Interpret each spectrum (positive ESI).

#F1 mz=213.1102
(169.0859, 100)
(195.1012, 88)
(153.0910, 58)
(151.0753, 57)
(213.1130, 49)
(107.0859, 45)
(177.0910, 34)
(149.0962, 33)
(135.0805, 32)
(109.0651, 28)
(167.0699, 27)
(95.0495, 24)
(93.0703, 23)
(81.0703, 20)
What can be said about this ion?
Precursor loses H2O to 195.1012, C2H6O to 167.0699. No confident formula. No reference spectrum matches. Eluted at 1.4 min.

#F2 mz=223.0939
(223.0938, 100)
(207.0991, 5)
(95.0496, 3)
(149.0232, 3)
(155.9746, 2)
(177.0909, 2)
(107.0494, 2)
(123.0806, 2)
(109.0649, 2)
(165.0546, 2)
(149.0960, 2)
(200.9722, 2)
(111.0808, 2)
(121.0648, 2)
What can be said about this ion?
Likely formula C10H16O4 ([M+Na]+, ion C10H16NaO4+). Eluted at 1.5 min.

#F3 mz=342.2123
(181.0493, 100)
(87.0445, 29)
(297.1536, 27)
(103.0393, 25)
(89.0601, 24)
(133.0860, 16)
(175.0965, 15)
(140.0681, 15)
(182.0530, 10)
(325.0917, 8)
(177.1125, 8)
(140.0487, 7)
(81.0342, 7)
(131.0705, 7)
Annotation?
Ion formula probably C14H32NO8+. Eluted at 1.5 min.
Peaks:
  297.1536 = C12H25O8+
  181.0493 = C9H9O4+
  177.1125 = C8H17O4+
  175.0965 = C8H15O4+
  133.0860 = C6H13O3+
  131.0705 = C6H11O3+
  103.0393 = C4H7O3+
  89.0601 = C4H9O2+
  87.0445 = C4H7O2+
  81.0342 = C5H5O+

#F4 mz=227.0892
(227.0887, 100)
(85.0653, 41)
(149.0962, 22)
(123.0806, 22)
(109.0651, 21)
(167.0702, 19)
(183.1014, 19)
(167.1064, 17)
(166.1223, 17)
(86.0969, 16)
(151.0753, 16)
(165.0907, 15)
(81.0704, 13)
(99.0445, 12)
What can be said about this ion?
Small ions: 99.0445 C5H7O2+, 85.0653 C5H9O+, 81.0704 C6H9+. No confident formula. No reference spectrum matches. Eluted at 1.5 min.

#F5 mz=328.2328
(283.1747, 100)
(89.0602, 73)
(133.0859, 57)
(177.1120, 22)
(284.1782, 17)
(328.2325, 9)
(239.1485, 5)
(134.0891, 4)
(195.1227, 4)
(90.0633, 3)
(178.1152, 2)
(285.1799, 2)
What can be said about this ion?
Tentatively CCOCCOCCOCCOCCOCCOCCO (C14H30O7, [M+NH4]+). Class: Organooxygen compounds. Eluted at 1.5 min.
Candidates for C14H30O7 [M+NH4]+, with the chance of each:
  CCOCCOCCOCCOCCOCCOCCO, p=62%
  not listed, p=38%
Peaks:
  328.2325 = C14H34NO7+ precursor
  283.1747 = C12H27O7+
  239.1485 = C10H23O6+
  195.1227 = C8H19O5+
  177.1120 = C8H17O4+
  133.0859 = C6H13O3+
  89.0602 = C4H9O2+

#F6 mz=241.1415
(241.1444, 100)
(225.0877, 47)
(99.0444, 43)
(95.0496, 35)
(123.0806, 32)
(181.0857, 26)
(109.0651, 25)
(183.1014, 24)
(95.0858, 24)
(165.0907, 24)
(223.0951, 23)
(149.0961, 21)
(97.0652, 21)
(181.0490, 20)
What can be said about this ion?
No confident formula. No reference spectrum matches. Eluted at 1.5 min.

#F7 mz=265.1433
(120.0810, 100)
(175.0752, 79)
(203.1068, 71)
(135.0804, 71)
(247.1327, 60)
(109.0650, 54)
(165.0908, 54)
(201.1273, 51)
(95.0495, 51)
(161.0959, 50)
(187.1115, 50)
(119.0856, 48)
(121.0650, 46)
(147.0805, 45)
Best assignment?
Precursor loses H2O to 247.1327, CH2O2 + H2O to 201.1273, C6H10O4 to 119.0856. Small ions: 121.0650 C8H9O+, 120.0810 C8H10N+, 119.0856 C9H11+, 109.0650 C7H9O+, 95.0495 C6H7O+. No confident formula. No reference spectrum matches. Eluted at 1.5 min.

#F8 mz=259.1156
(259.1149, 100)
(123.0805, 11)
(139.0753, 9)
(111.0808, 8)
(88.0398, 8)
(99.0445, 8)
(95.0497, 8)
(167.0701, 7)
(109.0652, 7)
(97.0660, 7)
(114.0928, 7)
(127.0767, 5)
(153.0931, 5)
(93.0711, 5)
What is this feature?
Small ions: 109.0652 C7H9O+, 95.0497 C6H7O+, 88.0398 C3H6NO2+. No confident formula. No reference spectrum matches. Eluted at 1.5 min.

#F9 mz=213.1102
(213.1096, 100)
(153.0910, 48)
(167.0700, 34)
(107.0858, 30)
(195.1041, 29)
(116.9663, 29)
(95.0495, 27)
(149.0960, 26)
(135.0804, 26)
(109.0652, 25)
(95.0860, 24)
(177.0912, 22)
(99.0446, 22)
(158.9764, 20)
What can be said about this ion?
Ion formula probably C9H18NaO4+. This spectrum alone may not be enough to confirm it. Eluted at 1.6 min.

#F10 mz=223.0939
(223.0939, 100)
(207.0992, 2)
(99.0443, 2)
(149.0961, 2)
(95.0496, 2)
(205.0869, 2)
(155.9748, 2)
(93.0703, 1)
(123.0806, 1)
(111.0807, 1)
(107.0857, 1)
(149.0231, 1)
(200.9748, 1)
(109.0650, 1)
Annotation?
Ion formula probably C10H16NaO4+. Eluted at 1.6 min.

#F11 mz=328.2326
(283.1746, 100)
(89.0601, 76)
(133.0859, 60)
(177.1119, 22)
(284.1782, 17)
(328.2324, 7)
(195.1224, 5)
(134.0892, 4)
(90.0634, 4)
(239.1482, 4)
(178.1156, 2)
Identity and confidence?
Tentatively CCOCCOCCOCCOCCOCCOCCO (C14H30O7, [M+NH4]+). Class: Organooxygen compounds. Eluted at 1.6 min.
Candidates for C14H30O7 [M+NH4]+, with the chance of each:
  CCOCCOCCOCCOCCOCCOCCO, p=62%
  not listed, p=38%
Peaks:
  328.2324 = C14H34NO7+ precursor
  283.1746 = C12H27O7+
  195.1224 = C8H19O5+
  177.1119 = C8H17O4+
  133.0859 = C6H13O3+
  89.0601 = C4H9O2+

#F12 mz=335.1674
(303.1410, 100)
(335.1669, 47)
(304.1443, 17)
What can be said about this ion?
Likely formula C13H28O8 ([M+Na]+, ion C13H28NaO8+). This ion alone may not settle the call. Eluted at 1.7 min.
Peaks:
  335.1669 = C13H28NaO8+ precursor
  303.1410 = C12H24NaO7+

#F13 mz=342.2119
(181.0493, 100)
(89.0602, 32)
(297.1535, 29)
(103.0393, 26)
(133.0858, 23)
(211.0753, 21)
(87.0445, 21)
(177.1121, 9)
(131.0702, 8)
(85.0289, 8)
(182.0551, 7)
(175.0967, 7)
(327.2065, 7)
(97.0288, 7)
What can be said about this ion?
Ion formula probably C14H32NO8+. Eluted at 1.7 min.
Peaks:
  297.1535 = C12H25O8+
  181.0493 = C9H9O4+
  177.1121 = C8H17O4+
  175.0967 = C8H15O4+
  133.0858 = C6H13O3+
  131.0702 = C6H11O3+
  103.0393 = C4H7O3+
  97.0288 = C5H5O2+
  89.0602 = C4H9O2+
  87.0445 = C4H7O2+
  85.0289 = C4H5O2+

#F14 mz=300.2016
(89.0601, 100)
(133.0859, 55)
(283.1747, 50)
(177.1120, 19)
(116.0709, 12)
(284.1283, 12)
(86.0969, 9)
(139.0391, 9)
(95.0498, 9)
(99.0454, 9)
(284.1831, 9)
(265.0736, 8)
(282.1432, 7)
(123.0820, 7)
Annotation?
[M+NH4]+ of C12H26O7, probably Hexaethylene glycol, OCCOCCOCCOCCOCCOCCO. Class: Organooxygen compounds. A better scan would help confirm this. Eluted at 1.7 min.
Candidates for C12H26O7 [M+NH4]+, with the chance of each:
  Hexaethylene glycol, OCCOCCOCCOCCOCCOCCO, p=75%
  not listed, p=25%
Peaks:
  283.1747 = C12H27O7+
  139.0391 = C7H7O3+
  133.0859 = C6H13O3+ (*CCOCCOCCO)
  95.0498 = C6H7O+
  89.0601 = C4H9O2+ (*CCOCCO)

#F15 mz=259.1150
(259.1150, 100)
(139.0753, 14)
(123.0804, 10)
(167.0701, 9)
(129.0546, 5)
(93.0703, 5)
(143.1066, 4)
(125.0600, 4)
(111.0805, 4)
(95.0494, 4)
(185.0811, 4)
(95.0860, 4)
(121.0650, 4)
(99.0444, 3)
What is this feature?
Small ions: 121.0650 C8H9O+, 95.0860 C7H11+, 95.0494 C6H7O+, 93.0703 C7H9+. No confident formula. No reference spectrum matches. Eluted at 1.7 min.

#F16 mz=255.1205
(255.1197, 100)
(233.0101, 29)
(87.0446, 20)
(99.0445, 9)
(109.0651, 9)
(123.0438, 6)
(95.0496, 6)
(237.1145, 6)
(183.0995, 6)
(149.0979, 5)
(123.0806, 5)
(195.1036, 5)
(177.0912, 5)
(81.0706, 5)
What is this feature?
Ion formula probably C11H20NaO5+. This ion alone may not settle the call. Eluted at 1.7 min.

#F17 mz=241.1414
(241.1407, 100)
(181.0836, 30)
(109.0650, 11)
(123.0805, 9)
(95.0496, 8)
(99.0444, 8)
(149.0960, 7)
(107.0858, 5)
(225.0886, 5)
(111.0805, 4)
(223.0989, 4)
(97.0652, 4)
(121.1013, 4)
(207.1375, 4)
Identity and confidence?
Ion formula probably C11H22NaO4+. A better scan would help confirm this. Eluted at 1.7 min.
Peaks:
  241.1407 = C11H22NaO4+ precursor
  181.0836 = C8H14NaO3+
  149.0960 = C10H13O+
  121.1013 = C9H13+
  111.0805 = C7H11O+
  109.0650 = C7H9O+
  107.0858 = C8H11+
  99.0444 = C5H7O2+
  97.0652 = C6H9O+
  95.0496 = C6H7O+

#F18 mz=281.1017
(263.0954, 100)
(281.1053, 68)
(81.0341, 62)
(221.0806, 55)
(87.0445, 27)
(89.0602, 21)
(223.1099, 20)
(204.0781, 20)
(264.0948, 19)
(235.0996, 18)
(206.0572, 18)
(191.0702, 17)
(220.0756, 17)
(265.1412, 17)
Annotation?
Likely formula C14H16O6 ([M+H]+, ion C14H17O6+). Eluted at 1.7 min.
Peaks:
  281.1053 = C14H17O6+ precursor
  221.0806 = C12H13O4+
  206.0572 = C11H10O4+•
  204.0781 = C12H12O3+•
  191.0702 = C11H11O3+
  89.0602 = C4H9O2+
  87.0445 = C4H7O2+
  81.0341 = C5H5O+

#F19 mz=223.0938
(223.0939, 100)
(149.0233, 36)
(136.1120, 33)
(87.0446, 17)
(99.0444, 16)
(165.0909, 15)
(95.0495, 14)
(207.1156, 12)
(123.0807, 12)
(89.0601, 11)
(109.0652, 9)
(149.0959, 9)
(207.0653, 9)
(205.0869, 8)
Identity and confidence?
Likely formula C10H16O4 ([M+Na]+, ion C10H16NaO4+). A better scan would help confirm this. Eluted at 1.8 min.
Peaks:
  223.0939 = C10H16NaO4+ precursor
  165.0909 = C10H13O2+
  149.0959 = C10H13O+
  109.0652 = C7H9O+
  99.0444 = C5H7O2+
  95.0495 = C6H7O+
  89.0601 = C4H9O2+
  87.0446 = C4H7O2+

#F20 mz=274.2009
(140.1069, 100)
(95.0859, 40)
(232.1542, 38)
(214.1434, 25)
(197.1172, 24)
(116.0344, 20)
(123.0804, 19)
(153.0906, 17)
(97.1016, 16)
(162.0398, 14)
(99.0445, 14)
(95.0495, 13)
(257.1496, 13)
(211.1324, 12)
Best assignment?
Ion formula probably C14H28NO4+. A better scan would help confirm this. Eluted at 1.8 min.
Peaks:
  232.1542 = C11H22NO4+
  214.1434 = C11H20NO3+
  211.1324 = C12H19O3+
  197.1172 = C11H17O3+
  140.1069 = C8H14NO+
  116.0344 = C4H6NO3+
  99.0445 = C5H7O2+
  97.1016 = C7H13+
  95.0859 = C7H11+
  95.0495 = C6H7O+

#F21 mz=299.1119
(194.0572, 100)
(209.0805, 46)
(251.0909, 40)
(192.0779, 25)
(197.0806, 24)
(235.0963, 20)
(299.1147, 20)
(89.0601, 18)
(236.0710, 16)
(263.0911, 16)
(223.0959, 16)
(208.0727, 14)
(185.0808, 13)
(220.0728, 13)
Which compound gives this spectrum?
Likely formula C14H18O7 ([M+H]+, ion C14H19O7+). Eluted at 1.8 min.
Peaks:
  299.1147 = C14H19O7+ precursor
  263.0911 = C14H15O5+
  251.0909 = C13H15O5+
  235.0963 = C13H15O4+
  223.0959 = C12H15O4+
  220.0728 = C12H12O4+•
  209.0805 = C11H13O4+
  208.0727 = C11H12O4+•
  197.0806 = C10H13O4+
  194.0572 = C10H10O4+•
  192.0779 = C11H12O3+•
  185.0808 = C9H13O4+
  89.0601 = C4H9O2+

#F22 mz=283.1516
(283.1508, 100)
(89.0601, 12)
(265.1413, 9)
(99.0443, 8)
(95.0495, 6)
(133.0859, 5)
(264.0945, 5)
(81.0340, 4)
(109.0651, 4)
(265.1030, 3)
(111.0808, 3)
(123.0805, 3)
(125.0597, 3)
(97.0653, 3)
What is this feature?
Likely formula C13H24O5 ([M+Na]+, ion C13H24NaO5+). A better scan would help confirm this. Eluted at 1.9 min.
Peaks:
  283.1508 = C13H24NaO5+ precursor
  265.1413 = C13H22NaO4+
  133.0859 = C6H13O3+
  125.0597 = C7H9O2+
  111.0808 = C7H11O+
  109.0651 = C7H9O+
  99.0443 = C5H7O2+
  97.0653 = C6H9O+
  95.0495 = C6H7O+
  89.0601 = C4H9O2+
  81.0340 = C5H5O+

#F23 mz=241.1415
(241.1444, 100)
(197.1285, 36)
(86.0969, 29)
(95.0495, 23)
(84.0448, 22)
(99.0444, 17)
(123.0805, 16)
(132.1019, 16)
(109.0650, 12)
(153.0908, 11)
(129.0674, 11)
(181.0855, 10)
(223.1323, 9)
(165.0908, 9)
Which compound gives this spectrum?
Precursor loses H2O to 223.1323. Small ions: 86.0969 C5H12N+. No confident formula. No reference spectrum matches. Eluted at 1.9 min.

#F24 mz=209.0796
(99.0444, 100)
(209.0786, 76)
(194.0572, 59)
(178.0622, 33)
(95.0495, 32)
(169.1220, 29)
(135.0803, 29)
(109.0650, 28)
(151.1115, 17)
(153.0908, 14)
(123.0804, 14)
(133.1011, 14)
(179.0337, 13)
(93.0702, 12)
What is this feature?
Precursor loses C2H2O3 to 135.0803. Small ions: 133.1011 C10H13+, 109.0650 C7H9O+, 99.0444 C5H7O2+, 95.0495 C6H7O+, 93.0702 C7H9+. Candidate ion formulas, none certain: C11H13O4+ (86% of fragment height). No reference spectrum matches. Eluted at 1.9 min.

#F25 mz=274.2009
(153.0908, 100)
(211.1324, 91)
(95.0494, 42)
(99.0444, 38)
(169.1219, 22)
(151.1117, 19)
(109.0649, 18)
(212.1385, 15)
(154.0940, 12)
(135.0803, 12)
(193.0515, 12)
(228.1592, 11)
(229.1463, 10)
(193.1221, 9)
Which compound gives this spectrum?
Likely formula C14H24O4 ([M+NH4]+, ion C14H28NO4+). Eluted at 1.9 min.
Peaks:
  228.1592 = C12H22NO3+
  211.1324 = C12H19O3+
  193.1221 = C12H17O2+
  169.1219 = C10H17O2+
  135.0803 = C9H11O+
  109.0649 = C7H9O+
  99.0444 = C5H7O2+
  95.0494 = C6H7O+

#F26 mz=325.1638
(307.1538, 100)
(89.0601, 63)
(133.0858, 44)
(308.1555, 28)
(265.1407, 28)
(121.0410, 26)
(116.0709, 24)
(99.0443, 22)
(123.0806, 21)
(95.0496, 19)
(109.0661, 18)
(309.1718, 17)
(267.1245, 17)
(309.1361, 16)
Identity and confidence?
Precursor loses H2O to 307.1538. Small ions: 116.0709 C5H10NO2+, 99.0443 C5H7O2+, 95.0496 C6H7O+, 89.0601 C4H9O2+. No confident formula. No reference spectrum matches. Eluted at 1.9 min.

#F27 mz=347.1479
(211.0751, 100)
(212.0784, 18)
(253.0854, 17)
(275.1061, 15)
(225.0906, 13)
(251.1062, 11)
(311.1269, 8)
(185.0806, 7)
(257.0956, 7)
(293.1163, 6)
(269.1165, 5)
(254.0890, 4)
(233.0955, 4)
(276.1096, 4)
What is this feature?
[M+H]+ of C19H22O6; a weak lead is Oc1ccc2cc1-c1cc(ccc1O)CC(O)C(O)CC(O)C(O)C2 or something close to it. Eluted at 2.0 min.
Candidates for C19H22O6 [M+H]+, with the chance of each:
  Oc1ccc2cc1-c1cc(ccc1O)CC(O)C(O)CC(O)C(O)C2, p=35%
  Oc1ccc2cc1-c1cc(ccc1O)CC(O)C(O)C(O)CC(O)C2, p=11%
  not listed, p=54%
Peaks:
  311.1269 = C19H19O4+
  293.1163 = C19H17O3+
  275.1061 = C19H15O2+
  269.1165 = C17H17O3+
  257.0956 = C19H13O+
  253.0854 = C16H13O3+
  251.1062 = C17H15O2+
  225.0906 = C15H13O2+
  211.0751 = C14H11O2+
  185.0806 = C9H13O4+

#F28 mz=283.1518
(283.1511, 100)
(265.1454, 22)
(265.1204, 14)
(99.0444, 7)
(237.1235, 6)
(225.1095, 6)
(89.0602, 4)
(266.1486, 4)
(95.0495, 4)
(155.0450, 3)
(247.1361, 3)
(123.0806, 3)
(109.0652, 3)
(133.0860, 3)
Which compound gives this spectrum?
Ion formula probably C13H24NaO5+. A better scan would help confirm this. Eluted at 2.0 min.

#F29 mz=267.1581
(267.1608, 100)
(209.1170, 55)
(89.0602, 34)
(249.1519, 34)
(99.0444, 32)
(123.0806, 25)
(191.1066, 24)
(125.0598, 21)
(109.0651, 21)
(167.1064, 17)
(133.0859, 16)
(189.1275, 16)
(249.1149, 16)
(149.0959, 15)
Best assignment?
Likely formula C15H22O4 ([M+H]+, ion C15H23O4+). Eluted at 2.0 min.
Peaks:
  267.1608 = C15H23O4+ precursor
  209.1170 = C12H17O3+
  191.1066 = C12H15O2+
  189.1275 = C13H17O+
  167.1064 = C10H15O2+
  149.0959 = C10H13O+
  125.0598 = C7H9O2+
  109.0651 = C7H9O+
  99.0444 = C5H7O2+

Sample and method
Listed for the study as a whole: Homo sapiens, environmental samples
Acquired on: Orbitrap (Q-Exactive)
Study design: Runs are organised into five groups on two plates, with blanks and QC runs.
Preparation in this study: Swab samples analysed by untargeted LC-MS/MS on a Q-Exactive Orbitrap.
Material: swab
Repository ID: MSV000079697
